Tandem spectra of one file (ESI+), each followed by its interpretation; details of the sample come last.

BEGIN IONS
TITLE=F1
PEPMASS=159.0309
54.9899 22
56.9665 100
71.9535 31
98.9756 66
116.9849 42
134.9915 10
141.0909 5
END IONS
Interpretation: Reads as inorganic or metal-containing ion. It comes off at 696 s.

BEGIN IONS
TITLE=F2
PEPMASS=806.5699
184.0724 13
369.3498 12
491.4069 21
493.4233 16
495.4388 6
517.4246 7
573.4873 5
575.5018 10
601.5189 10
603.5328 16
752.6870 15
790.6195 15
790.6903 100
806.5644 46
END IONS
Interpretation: Best ion formula, uncertain: C46H81NO8P+. Some main peaks are unassigned, so the spectrum may be mixed. It comes off at 583 s.

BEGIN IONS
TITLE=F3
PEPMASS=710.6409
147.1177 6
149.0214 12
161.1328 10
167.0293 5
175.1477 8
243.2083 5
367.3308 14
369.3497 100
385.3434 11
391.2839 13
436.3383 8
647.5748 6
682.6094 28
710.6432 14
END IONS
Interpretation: Mass differences fit C2H4 to 682.6094. By mass alone: 161.1328 C12H17+. It comes off at 594 s.

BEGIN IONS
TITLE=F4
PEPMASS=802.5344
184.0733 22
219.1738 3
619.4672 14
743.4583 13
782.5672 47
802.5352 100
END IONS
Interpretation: Best ion formula, uncertain: C46H77NO8P+. It comes off at 362 s.

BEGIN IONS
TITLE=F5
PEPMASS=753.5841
203.1783 5 C15H23+
294.3145 6 C20H40N+
307.2971 6 C19H40NaO+
361.2722 100
362.2760 48
392.2906 61
393.2933 27
484.2798 6 C23H44NNaO6P+
485.2834 4
611.5350 23
612.5394 28
735.5498 4
746.6002 7
748.6071 9
END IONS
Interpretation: Probably SM 36:1;O2, C41H83N2O6P, as [M+Na]+. This ion alone may not settle the call. It comes off at 443 s.

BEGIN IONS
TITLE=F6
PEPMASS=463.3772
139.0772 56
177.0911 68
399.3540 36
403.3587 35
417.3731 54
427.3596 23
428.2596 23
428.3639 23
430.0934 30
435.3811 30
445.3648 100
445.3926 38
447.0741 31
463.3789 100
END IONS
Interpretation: Composition C29H51O4+; not identified further. It comes off at 303 s.

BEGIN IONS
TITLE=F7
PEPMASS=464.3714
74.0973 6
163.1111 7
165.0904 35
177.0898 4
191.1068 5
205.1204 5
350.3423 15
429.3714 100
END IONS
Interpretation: Best ion formula, uncertain: C28H50NO4+. This scan alone may not settle the call. Some main peaks are unassigned, so the spectrum may be mixed. It comes off at 685 s.

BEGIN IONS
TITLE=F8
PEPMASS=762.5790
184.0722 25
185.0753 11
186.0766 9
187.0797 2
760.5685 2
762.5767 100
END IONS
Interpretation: Best ion formula, uncertain: C43H82NNaO6P+. This ion alone may not settle the call. It comes off at 385 s.

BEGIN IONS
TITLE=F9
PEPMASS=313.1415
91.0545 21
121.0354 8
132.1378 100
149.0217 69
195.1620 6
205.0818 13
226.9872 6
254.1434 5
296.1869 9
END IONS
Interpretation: By mass alone: 132.1378 C7H18NO+, 91.0545 C7H7+. It comes off at 587 s.

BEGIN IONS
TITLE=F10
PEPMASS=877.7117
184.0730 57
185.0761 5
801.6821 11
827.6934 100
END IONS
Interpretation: Best ion formula, uncertain: C52H98N2O6P+. It comes off at 500 s.

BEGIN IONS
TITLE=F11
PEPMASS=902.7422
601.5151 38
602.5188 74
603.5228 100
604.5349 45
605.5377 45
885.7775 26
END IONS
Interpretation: Best ion formula, uncertain: C53H101NNaO8+. This ion alone may not settle the call. It comes off at 628 s.

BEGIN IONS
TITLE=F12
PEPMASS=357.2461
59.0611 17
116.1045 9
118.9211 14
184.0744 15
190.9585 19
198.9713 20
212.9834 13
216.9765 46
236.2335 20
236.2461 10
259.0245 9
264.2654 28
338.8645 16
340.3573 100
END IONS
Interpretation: By mass alone: 59.0611 C2H7N2+. It comes off at 316 s.

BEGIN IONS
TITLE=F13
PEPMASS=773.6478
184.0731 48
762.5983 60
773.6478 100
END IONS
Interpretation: Best ion formula, uncertain: C44H90N2O6P+. It comes off at 459 s.

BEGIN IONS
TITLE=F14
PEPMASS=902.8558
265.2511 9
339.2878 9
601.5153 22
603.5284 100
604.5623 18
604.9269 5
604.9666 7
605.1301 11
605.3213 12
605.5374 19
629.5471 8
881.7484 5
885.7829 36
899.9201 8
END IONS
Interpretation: Best ion formula, uncertain: C58H112NO5+. This ion alone may not settle the call. Some main peaks are unassigned, so the spectrum may be mixed. It comes off at 639 s.

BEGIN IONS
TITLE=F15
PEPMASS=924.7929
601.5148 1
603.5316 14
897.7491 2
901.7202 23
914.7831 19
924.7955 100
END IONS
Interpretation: Best ion formula, uncertain: C59H104NO6+. What was isolated is the M+2 isotope of that ion. It comes off at 605 s.

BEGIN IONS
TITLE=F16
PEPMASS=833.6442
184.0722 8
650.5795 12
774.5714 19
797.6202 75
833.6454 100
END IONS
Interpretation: Composition C47H91N2NaO6P+; not identified further. This scan alone may not settle the call. It comes off at 450 s.

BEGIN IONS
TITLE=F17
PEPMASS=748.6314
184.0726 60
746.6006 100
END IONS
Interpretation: Best ion formula, uncertain: C41H87N3O6P+. It comes off at 443 s.

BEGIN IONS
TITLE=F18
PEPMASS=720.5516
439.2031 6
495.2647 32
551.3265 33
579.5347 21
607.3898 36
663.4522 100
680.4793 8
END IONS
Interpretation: Composition C39H79NO8P+; not identified further. Some main peaks are unassigned, so the spectrum may be mixed. It comes off at 458 s.

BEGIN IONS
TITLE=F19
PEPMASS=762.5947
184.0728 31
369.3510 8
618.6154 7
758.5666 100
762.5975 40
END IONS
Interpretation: Best ion formula, uncertain: C42H85NO8P+. Some main peaks are unassigned, so the spectrum may be mixed. It comes off at 531 s.

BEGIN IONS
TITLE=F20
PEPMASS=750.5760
203.1788 4 C15H23+
361.2732 100 C23H37O3+
364.2609 6
387.2889 18
390.2762 59
484.2811 9 C23H44NNaO6P+
609.5214 47
732.5303 4
END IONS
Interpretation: Best ion formula, uncertain: C42H82NNaO6P+. This ion alone may not settle the call. It comes off at 415 s.

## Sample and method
Sample origin: Homo sapiens
Run details: material: plasma
Title: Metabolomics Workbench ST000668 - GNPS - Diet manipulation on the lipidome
